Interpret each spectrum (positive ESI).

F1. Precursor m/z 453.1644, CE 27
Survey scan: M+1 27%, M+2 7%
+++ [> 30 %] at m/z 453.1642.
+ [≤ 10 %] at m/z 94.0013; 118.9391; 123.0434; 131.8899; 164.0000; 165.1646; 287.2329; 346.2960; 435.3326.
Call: Ion formula probably C24H30KO6+. This ion alone may not settle the call. Retention time: 58 s.

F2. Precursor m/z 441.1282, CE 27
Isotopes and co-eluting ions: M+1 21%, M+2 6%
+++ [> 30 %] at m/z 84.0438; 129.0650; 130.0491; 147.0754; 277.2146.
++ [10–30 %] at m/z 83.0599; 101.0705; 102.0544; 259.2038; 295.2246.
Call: Low-mass fragments fit 102.0544 C4H8NO2+, 101.0705 C4H9N2O+. No formula scored well. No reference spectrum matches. Retention time: 58 s.

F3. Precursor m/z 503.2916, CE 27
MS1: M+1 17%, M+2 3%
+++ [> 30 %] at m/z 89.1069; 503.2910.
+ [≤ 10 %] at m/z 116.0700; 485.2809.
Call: Losses from the precursor: H2O to 485.2809. Low-mass fragments fit 89.1069 C4H13N2+. Tentative formulas, best first: C31H39N2O4+ 0.13; C28H43N2O4S+ 0.12. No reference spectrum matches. Retention time: 58 s.

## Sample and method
Organism: Helicoverpa armigera
Instrument: Thermo Fusion Tribrid Orbitrap
Study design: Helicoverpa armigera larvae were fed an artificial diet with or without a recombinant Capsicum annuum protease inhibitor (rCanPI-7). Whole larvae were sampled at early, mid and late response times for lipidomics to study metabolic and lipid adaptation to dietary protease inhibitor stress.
Medium: artificial diet
Treatment: artificial diet (control)
Method: positive mode
Time: mid response (12-24 h)
Material: whole larvae
Study: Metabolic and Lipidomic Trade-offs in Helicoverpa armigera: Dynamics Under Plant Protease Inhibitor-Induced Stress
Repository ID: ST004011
